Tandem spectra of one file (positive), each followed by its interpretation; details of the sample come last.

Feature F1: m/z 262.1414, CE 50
MAIN PEAKS, 20-100%: [86.0963 [C5H12N+ (loss of C8H9NaO3)] / 87.0996]
OTHER PEAKS, 0-20%: [69.0697 [C5H9+ (loss of C8H12NNaO3)] / 70.0731 / 84.0442 [C4H6NO+ (loss of C9H15NaO2)] / 85.0477 / 130.0500 / 131.0534 / 148.0605 / 149.0635]
-> Ion formula probably C13H21NNaO3+. This ion alone may not settle the call. Confidence 0.76. The spectrum may be mixed. RT 9.2 min.

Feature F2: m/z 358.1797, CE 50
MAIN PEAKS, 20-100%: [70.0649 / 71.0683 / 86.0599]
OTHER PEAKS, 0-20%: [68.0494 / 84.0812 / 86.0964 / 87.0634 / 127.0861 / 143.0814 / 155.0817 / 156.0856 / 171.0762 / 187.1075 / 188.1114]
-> C15H25N4O6+; most likely C15H24N4O6 as [M+H]+. No structure assigned. The selected precursor is its M+1 isotope peak. Confidence 0.93. RT 9.2 min.

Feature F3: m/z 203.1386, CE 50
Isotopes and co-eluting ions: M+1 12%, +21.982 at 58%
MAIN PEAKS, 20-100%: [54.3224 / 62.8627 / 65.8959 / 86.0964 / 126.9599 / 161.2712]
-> Ion formula probably C9H19N2O3+. Some main peaks are unassigned, so the spectrum may be mixed. RT 9.3 min.

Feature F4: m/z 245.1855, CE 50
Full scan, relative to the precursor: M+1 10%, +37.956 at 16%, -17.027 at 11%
MAIN PEAKS, 20-100%: [86.0963 [C5H12N+ (loss of C7H13NO3)] / 228.4179]
OTHER PEAKS, 0-20%: [69.0698 [C5H9+ (loss of C7H16N2O3)] / 70.0650 [C4H8N+ (loss of C8H17NO3)] / 149.5081 / 163.6245]
-> [M+H]+ of C12H24N2O3; a weak lead is H-Leu-Ile-OH, CCC(C)C(NC(=O)C(N)CC(C)C)C(=O)O or something close to it. Likely class: Carboxylic acids and derivatives. Confidence 0.58. RT 9.3 min.

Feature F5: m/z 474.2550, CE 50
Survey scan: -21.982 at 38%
MAIN PEAKS, 20-100%: [70.0651 [C4H8N+] / 72.0807 [C4H10N+] / 86.0964 [C5H12N+] / 255.2846]
OTHER PEAKS, 0-20%: [84.0805 [C5H10N+] / 96.9439 / 280.8338]
-> C20H36N5O8+; most likely C20H35N5O8 as [M+H]+. No structure assigned. This scan alone may not settle the call. Confidence 0.79. RT 9.3 min.

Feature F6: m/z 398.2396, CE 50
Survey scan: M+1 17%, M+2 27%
MAIN PEAKS, 20-100%: [70.0650 [C4H8N+] / 84.0807 [C5H10N+] / 110.0714 [C5H8N3+] / 127.0866 [C6H11N2O+]]
OTHER PEAKS, 0-20%: [58.0650 [C3H8N+] / 127.1241 / 130.0856 [C6H12NO2+] / 153.1017 [C8H13N2O+] / 155.0817 [C7H11N2O2+] / 223.1563 / 244.1659 [C11H22N3O3+ (loss of C7H10N2O2)] / 270.1814 [C13H24N3O3+ (loss of C5H8N2O2)] / 327.2031 [C15H27N4O4+ (loss of C3H5NO)] / 398.2398 [precursor]]
-> C18H32N5O5+; most likely C18H31N5O5 as [M+H]+. No structure assigned. Likely class: Polypeptides. Confidence 0.88. RT 9.3 min.
Possible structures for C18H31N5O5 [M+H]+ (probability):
  NCCCCC(NC(=O)C1CCCN1C(=O)C1CCCN1C(=O)CN)C(=O)O (in silico) 0.13
  NCCCCC(NC(=O)C1CCCN1C(=O)CNC(=O)C1CCCN1)C(=O)O (in silico) 0.04
  not listed 0.83

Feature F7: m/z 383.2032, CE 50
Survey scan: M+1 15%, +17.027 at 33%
MAIN PEAKS, 20-100%: [70.0650 [C4H8N+]]
OTHER PEAKS, 0-20%: [77.9638 / 84.0446 [C4H6NO+] / 116.0707 [C5H10NO2+] / 158.0925 [C6H12N3O2+] / 175.1178 [C6H15N4O2+] / 181.0969 [C9H13N2O2+] / 383.2032 [precursor]]
-> [M+H]+ of C16H26N6O5; a weak lead is PyroGlu-Pro-Arg, NC(N)=NCCCC(NC(=O)C1CCCN1C(=O)C1CCC(=O)N1)C(=O)O or something close to it. Likely class: Polypeptides. Confidence 0.59. RT 9.3 min.
Possible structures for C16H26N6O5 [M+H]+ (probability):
  PyroGlu-Pro-Arg, NC(N)=NCCCC(NC(=O)C1CCCN1C(=O)C1CCC(=O)N1)C(=O)O 0.59
  not listed 0.41

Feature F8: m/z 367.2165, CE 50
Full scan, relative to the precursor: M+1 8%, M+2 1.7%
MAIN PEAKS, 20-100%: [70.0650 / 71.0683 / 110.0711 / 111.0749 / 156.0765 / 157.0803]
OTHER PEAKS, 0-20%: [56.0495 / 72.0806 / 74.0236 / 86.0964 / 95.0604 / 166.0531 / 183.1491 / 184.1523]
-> [M+H]+ of C17H27N5O4; a weak lead is CCC(C)C(NC(=O)C1CCCN1)C(=O)NC(Cc1cnc[nH]1)C(=O)O or something close to it. The selected precursor is its M+1 isotope peak. Confidence 0.50. RT 9.3 min.

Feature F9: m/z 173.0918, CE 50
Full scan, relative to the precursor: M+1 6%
MAIN PEAKS, 20-100%: [70.0650 [C4H8N+ (loss of C3H5NO3)]]
OTHER PEAKS, 0-20%: [116.0708 / 173.0921 [precursor]]
-> [M+H]+ of C7H12N2O3; a weak lead is Glycyl-L-proline, NCC(=O)N1CCCC1C(=O)O or something close to it. Likely class: Carboxylic acids and derivatives. Confidence 0.56. RT 9.3 min.
Possible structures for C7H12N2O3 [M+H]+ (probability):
  Glycyl-L-proline, NCC(=O)N1CCCC1C(=O)O 0.56
  not listed 0.44

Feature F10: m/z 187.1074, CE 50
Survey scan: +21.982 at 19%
MAIN PEAKS, 20-100%: [70.0649 [C4H8N+ (loss of C4H7NO3)]]
OTHER PEAKS, 0-20%: [42.7741 / 62.2450 / 123.6998]
-> C8H15N2O3+; most likely C8H14N2O3 as [M+H]+. No structure assigned. Likely class: Carboxylic acids and derivatives. This scan alone may not settle the call. Confidence 0.89. RT 9.3 min.
Possible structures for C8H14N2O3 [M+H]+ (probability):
  Alanyl-proline, CC(N)C(=O)N1CCCC1C(=O)O 0.19
  not listed 0.81

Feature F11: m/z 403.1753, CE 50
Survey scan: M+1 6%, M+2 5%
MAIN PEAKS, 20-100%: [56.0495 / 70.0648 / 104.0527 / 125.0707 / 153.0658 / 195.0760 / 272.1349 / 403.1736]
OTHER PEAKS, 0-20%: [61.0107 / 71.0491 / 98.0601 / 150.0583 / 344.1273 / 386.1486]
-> Neutral losses: NH3 to 386.1486. Tentative formulas, best first: C15H27N6O5S+, score 0.75. The first would be C15H26N6O5S as [M+H]+. Under C15H27N6O5S+: assigned ions: 386.1486 C15H24N5O5S+, 344.1273 C14H22N3O5S+, 272.1349 C10H18N5O4+, 195.0760 C9H11N2O3+, 153.0658 C7H9N2O2+, 150.0583 C5H12NO2S+, 125.0707 C6H9N2O+, 104.0527 C4H10NS+, 98.0601 C5H8NO+, 71.0491 C4H7O+, 70.0648 C4H8N+, 61.0107 C2H5S+, 56.0495 C3H6N+. RT 9.3 min.

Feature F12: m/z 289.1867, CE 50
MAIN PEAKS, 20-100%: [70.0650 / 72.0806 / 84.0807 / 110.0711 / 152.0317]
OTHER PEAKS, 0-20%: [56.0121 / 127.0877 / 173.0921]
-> Low-mass fragments fit 173.0921 C7H13N2O3+, 110.0711 C5H8N3+, 84.0807 C5H10N+, 72.0806 C4H10N+, 70.0650 C4H8N+. Possible markers: 110.0711 (histidine immonium), 84.0807 (lysine or pipecolate immonium), 70.0650 (proline immonium). The spectrum may be mixed. RT 9.3 min.

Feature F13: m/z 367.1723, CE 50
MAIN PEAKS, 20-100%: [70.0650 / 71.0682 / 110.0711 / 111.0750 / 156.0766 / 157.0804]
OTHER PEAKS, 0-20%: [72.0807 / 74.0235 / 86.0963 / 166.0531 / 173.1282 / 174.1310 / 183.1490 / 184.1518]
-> C14H28N3O6S+; most likely C14H27N3O6S as [M+H]+. No structure assigned. Likely class: Polypeptides. The selected precursor is its M+1 isotope peak. Confidence 0.92. The spectrum may be mixed. RT 9.3 min.

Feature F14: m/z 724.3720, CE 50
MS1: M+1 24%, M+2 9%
MAIN PEAKS, 20-100%: [115.0866 [C5H11N2O+] / 283.1387 [C11H23O8+] / 724.3735 [precursor]]
OTHER PEAKS, 0-20%: [129.1027 [C6H13N2O+] / 226.1220 [C15H16NO+] / 394.1691 [C14H26N4O9+•] / 451.1904 / 463.0744]
-> Ion formula probably C30H50N11O10+. Confidence 0.65. RT 9.3 min.
Possible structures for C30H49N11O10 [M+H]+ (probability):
  CC(C)C(NC(=O)CNC(=O)C(CCC(N)=O)NC(=O)C1CCCN1C(=O)CNC(=O)C1CCC(=O)N1)C(=O)NC(CCCNC(=N)N)C(=O)O (in silico) 0.13
  not listed 0.87

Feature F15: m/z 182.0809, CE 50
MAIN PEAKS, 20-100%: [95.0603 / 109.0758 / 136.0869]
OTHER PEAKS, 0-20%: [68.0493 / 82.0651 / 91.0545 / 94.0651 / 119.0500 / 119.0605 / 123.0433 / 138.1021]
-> Composition C9H12NO3+; not identified further. Some main peaks are unassigned, so the spectrum may be mixed. The spectrum may be mixed. RT 9.4 min.

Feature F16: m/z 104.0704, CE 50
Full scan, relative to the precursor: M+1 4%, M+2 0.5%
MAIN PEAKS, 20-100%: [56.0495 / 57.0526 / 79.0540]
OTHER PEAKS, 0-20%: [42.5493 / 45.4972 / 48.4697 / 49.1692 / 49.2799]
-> Composition C4H10NO2+; not identified further. Some main peaks are unassigned, so the spectrum may be mixed. RT 9.4 min.

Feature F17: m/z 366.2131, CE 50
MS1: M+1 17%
MAIN PEAKS, 20-100%: [70.0650 [C4H8N+] / 110.0711 [C5H8N3+] / 156.0766 [C6H10N3O2+]]
OTHER PEAKS, 0-20%: [56.0494 [C3H6N+] / 72.0806 [C4H10N+] / 74.0235 [C2H4NO2+] / 74.0600 [C3H8NO+] / 75.0261 / 86.0963 [C5H12N+] / 95.0601 [C5H7N2+] / 166.0526 [C11H6N2+•] / 173.1284 [C8H17N2O2+ (loss of C9H11N3O2)] / 183.1488 [C10H19N2O+ (loss of C7H9N3O3)] / 269.1621]
-> [M+H]+ of C17H27N5O4; a weak lead is CCC(C)C(NC(=O)C1CCCN1)C(=O)NC(Cc1cnc[nH]1)C(=O)O or something close to it. Confidence 0.51. RT 9.4 min.
Possible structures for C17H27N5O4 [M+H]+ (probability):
  CCC(C)C(NC(=O)C1CCCN1)C(=O)NC(Cc1cnc[nH]1)C(=O)O 0.18
  CC(C)CC(NC(=O)C1CCCN1)C(=O)NC(Cc1cnc[nH]1)C(=O)O 0.08
  not listed 0.74

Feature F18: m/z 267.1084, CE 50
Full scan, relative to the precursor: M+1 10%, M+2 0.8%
MAIN PEAKS, 20-100%: [84.0443 [C4H6NO+ (loss of C7H9N3O3)] / 110.0712 [C5H8N3+ (loss of C6H7NO4)] / 156.0766 [C6H10N3O2+ (loss of C5H5NO2)] / 176.0817 [C9H10N3O+ (loss of C2H5NO3)] / 221.1033 [C10H13N4O2+ (loss of CH2O2)]]
OTHER PEAKS, 0-20%: [56.0495 / 83.0601 [C4H7N2+ (loss of C7H8N2O4)] / 93.0448 [C5H5N2+ (loss of C6H10N2O4)] / 95.0602 [C5H7N2+ (loss of C6H8N2O4)] / 148.0863 / 166.0613 / 204.0760 / 249.0983 [C11H13N4O3+ (loss of H2O)] / 267.1089 [precursor]]
-> [M+H]+ of C11H14N4O4; a weak lead is O=C1CCC(C(=O)NC(Cc2cnc[nH]2)C(=O)O)N1 or something close to it. Likely class: Carboxylic acids and derivatives. Confidence 0.52. RT 9.4 min.
Possible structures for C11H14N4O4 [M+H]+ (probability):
  O=C1CCC(C(=O)NC(Cc2cnc[nH]2)C(=O)O)N1 0.37
  not listed 0.63

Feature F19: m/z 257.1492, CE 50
MAIN PEAKS, 20-100%: [84.0807 [C5H10N+ (loss of C7H11NO4)] / 98.0601 [C5H8NO+ (loss of C7H13NO3)] / 98.0962 [C6H12N+ (loss of C6H9NO4)] / 129.1021 [C6H13N2O+ (loss of C6H8O3)]]
OTHER PEAKS, 0-20%: [56.0492 [C3H6N+] / 70.0652 [C4H8N+ (loss of C8H13NO4)] / 84.0445 [C4H6NO+ (loss of C8H15NO3)] / 112.0761 [C6H10NO+ (loss of C6H11NO3)] / 126.0559 / 151.1564 / 222.1250 / 223.1084 [C11H15N2O3+ (loss of CH6O)]]
-> C12H21N2O4+; most likely C12H20N2O4 as [M+H]+. No structure assigned. Likely class: Carboxylic acids and derivatives. Confidence 0.71. The spectrum may be mixed. RT 9.4 min.
Possible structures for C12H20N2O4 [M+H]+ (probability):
  CCC(C)C(NC(=O)CN1CCCC1=O)C(=O)O 0.10
  CC(C)CC(NC(=O)C1CCCN1C=O)C(=O)O (in silico) 0.06
  CCC(C)C(NC(=O)C1CCCN1C=O)C(=O)O (in silico) 0.05
  CC(C)CC(NC(=O)CN1CCCC1=O)C(=O)O 0.03
  not listed 0.76

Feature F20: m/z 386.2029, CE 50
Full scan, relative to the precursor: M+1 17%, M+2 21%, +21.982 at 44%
MAIN PEAKS, 20-100%: [70.0650 [C4H8N+] / 127.0862 [C6H11N2O+] / 187.1084 [C8H15N2O3+ (loss of C8H13N3O3)]]
OTHER PEAKS, 0-20%: [60.0809 / 71.0686 / 72.0807 [C4H10N+] / 86.0965 [C5H12N+] / 97.1156 / 115.0863 / 125.9468 / 143.0815 / 155.0817 [C7H11N2O2+] / 160.0167 / 175.1194 [C6H15N4O2+]]
-> C16H28N5O6+; most likely C16H27N5O6 as [M+H]+. No structure assigned. Likely class: Polypeptides. Confidence 0.84. RT 9.4 min.
Possible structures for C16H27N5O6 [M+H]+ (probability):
  CC(N)C(=O)NC(C)C(=O)NCC(=O)N1CCCC1C(=O)NC(C)C(=O)O (in silico) 0.17
  not listed 0.83

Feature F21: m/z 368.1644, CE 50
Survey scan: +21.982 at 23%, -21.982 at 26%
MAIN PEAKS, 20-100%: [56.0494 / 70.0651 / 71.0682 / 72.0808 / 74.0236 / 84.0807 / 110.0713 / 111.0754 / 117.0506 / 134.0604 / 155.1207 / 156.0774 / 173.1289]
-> Low-mass fragments fit 110.0713 C5H8N3+, 84.0807 C5H10N+, 74.0236 C2H4NO2+, 72.0808 C4H10N+, 70.0651 C4H8N+, 56.0494 C3H6N+. Possible markers: 110.0713 (histidine immonium), 84.0807 (lysine or pipecolate immonium), 70.0651 (proline immonium). RT 9.4 min.

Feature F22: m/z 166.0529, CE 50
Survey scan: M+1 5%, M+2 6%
MAIN PEAKS, 20-100%: [56.0494 [C3H6N+ (loss of C2H6O3S)] / 74.0235 [C2H4NO2+ (loss of C3H8OS)] / 120.0806]
OTHER PEAKS, 0-20%: [65.0056 / 74.0601 / 75.0261 / 79.0541 / 84.0443 / 93.0699 / 102.0548 [C4H8NO2+ (loss of CH4OS)] / 103.0540 / 107.0491 / 149.0267 [C5H9O3S+ (loss of NH3)] / 166.0530 [precursor]]
-> Composition C5H12NO3S+; not identified further. Likely class: Carboxylic acids and derivatives. Confidence 1.00. RT 9.4 min.

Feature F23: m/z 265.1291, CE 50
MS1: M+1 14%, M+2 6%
MAIN PEAKS, 20-100%: [70.0650 [C4H8N+ (loss of C8H9N3O3)] / 84.0807 [C5H10N+ (loss of C7H7N3O3)] / 95.0603 [C5H7N2+ (loss of C7H10N2O3)] / 110.0603 [C6H8NO+ (loss of C6H9N3O2)] / 110.0714 [C5H8N3+ (loss of C7H9NO3)] / 112.0758 / 120.0810 [C8H10N+ (loss of C4H7N3O3)] / 124.0866 [C6H10N3+ (loss of C6H7NO3)]]
OTHER PEAKS, 0-20%: [72.0808 [C4H10N+ (loss of C8H7N3O3)] / 107.0604 [C6H7N2+ (loss of C6H10N2O3)] / 122.0712 [C6H8N3+ (loss of C6H9NO3)] / 138.0660 [C6H8N3O+ (loss of C6H9NO2)] / 168.0769 [C7H10N3O2+ (loss of C5H7NO)] / 221.1398]
-> Ion formula probably C12H17N4O3+. Confidence 0.76. RT 9.4 min.

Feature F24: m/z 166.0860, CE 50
MAIN PEAKS, 20-100%: [56.0494 [C3H6N+ (loss of C6H6O2)] / 74.0235 [C2H4NO2+ (loss of C7H8)] / 120.0806 [C8H10N+ phenylalanine immonium]]
OTHER PEAKS, 0-20%: [65.0056 / 74.0601 [C3H8NO+ (loss of C6H4O)] / 75.0262 / 79.0542 / 84.0445 / 93.0698 / 102.0548 [C4H8NO2+ (loss of C5H4)] / 103.0541 [C8H7+ (loss of CH5NO2)] / 107.0492 / 149.0266]
-> Likely Phenylalanine, NC(Cc1ccccc1)C(=O)O (C9H11NO2, [M+H]+). Likely class: Carboxylic acids and derivatives. Confidence 0.85. The spectrum may be mixed. RT 9.4 min.
Possible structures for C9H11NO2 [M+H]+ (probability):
  Phenylalanine, NC(Cc1ccccc1)C(=O)O 0.85
  not listed 0.15

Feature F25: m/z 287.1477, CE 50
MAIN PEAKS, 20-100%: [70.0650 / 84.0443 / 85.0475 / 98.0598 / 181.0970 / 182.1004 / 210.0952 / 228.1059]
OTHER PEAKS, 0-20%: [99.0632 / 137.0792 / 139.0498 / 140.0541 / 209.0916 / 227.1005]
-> Low-mass fragments fit 139.0498 C6H7N2O2+, 98.0598 C5H8NO+, 84.0443 C4H6NO+, 70.0650 C4H8N+. Possible markers: 84.0443 (glutamate or glutamine fragment), 70.0650 (proline immonium). The spectrum may be mixed. RT 9.4 min.

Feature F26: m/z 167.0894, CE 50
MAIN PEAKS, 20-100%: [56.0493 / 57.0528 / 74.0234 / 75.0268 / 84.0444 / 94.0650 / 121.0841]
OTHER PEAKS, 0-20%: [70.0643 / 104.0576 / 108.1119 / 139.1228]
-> Composition C9H12NO2+; not identified further. The selected precursor is its M+1 isotope peak. The spectrum may be mixed. RT 9.4 min.

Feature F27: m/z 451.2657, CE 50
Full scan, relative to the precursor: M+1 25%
MAIN PEAKS, 20-100%: [70.0650 [C4H8N+] / 112.0868 [C5H10N3+] / 136.0757 [C8H10NO+]]
OTHER PEAKS, 0-20%: [60.0556 / 71.0490 [C4H7O+] / 140.0821 [C6H10N3O+] / 157.1082 [C6H13N4O+] / 233.1285 / 275.1502 [C14H19N4O2+ (loss of C7H16N2O3)] / 292.1768 / 321.1552 [C15H21N4O4+ (loss of C6H14N2O)] / 338.1820 [C15H24N5O4+ (loss of C6H11NO)] / 434.2398 [C21H32N5O5+ (loss of NH3)] / 451.2659 [precursor]]
-> [M+H]+ of C21H34N6O5; a weak lead is Arg-Tyr-Ile, CCC(C)C(NC(=O)C(Cc1ccc(O)cc1)NC(=O)C(N)CCCN=C(N)N)C(=O)O or something close to it. Likely class: Polypeptides. Confidence 0.52. RT 9.4 min.

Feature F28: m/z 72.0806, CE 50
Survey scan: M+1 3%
MAIN PEAKS, 20-100%: [55.0541 [C4H7+ (loss of NH3)] / 72.0806 [precursor]]
OTHER PEAKS, 0-20%: [57.0572]
-> Composition C4H10N+; not identified further. Possibly formed in the source. Confidence 1.00. RT 9.4 min.

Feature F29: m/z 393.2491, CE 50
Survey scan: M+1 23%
MAIN PEAKS, 20-100%: [72.0807 [C4H10N+] / 84.0806 [C5H10N+] / 120.0806 [C8H10N+] / 130.0861 [C6H12NO2+] / 147.1127 [C6H15N2O2+]]
OTHER PEAKS, 0-20%: [55.0542 [C4H7+] / 129.1022 [C6H13N2O+] / 219.1490 [C13H19N2O+ (loss of C7H14N2O3)] / 276.1719 / 294.1806 [C15H24N3O3+ (loss of C5H9NO)]]
-> [M+H]+ of C20H32N4O4; a weak lead is valylphenylalanyllysine, CC(C)C(N)C(=O)NC(Cc1ccccc1)C(=O)NC(CCCCN)C(=O)O or something close to it. Likely class: Polypeptides. Confidence 0.69. RT 9.4 min.
Possible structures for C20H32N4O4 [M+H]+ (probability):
  valylphenylalanyllysine, CC(C)C(N)C(=O)NC(Cc1ccccc1)C(=O)NC(CCCCN)C(=O)O 0.69
  not listed 0.31

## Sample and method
Organism: Escherichia coli
Instrument: Thermo Orbitrap Exploris 240
Strain: clinical isolate
Treatment: untreated growth control
Material: culture supernatant
Time: 2 h
This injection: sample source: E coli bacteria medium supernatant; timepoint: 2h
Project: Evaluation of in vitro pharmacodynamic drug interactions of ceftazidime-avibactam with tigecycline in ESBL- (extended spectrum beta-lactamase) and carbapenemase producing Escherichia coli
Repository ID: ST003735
